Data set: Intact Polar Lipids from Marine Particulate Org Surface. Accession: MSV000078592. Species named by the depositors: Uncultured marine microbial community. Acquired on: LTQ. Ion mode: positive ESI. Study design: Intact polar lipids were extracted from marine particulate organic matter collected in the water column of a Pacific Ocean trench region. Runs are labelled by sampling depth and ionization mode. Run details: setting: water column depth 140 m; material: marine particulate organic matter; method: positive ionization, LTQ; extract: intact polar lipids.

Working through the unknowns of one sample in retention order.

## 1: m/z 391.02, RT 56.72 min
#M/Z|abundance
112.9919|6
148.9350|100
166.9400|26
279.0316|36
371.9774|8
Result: Reads as inorganic or metal-containing ion.

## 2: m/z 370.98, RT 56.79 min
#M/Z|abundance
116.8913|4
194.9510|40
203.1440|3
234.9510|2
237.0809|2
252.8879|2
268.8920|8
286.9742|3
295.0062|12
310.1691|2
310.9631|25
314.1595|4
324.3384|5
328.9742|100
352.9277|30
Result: Reads as inorganic or metal-containing ion.

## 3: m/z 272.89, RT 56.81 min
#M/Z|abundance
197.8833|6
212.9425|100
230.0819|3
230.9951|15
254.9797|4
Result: Reads as inorganic or metal-containing ion.

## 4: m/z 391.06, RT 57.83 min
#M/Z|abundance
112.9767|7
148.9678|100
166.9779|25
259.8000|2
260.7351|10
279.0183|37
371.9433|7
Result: Reads as inorganic or metal-containing ion.

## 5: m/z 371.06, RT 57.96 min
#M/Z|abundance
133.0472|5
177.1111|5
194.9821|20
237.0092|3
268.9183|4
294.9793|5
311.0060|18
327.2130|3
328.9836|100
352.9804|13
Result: Reads as inorganic or metal-containing ion.

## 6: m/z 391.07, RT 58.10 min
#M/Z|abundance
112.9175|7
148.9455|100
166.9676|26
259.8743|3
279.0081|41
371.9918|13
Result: Reads as inorganic or metal-containing ion.

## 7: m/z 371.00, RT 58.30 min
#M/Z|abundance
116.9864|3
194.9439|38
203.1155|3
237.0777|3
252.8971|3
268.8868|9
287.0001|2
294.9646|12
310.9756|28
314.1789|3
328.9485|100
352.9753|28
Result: Reads as inorganic or metal-containing ion.

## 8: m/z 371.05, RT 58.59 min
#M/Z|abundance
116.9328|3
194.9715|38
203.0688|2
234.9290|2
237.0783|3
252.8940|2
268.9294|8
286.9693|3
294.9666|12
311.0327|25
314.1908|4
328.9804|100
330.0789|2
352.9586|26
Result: Reads as inorganic or metal-containing ion.
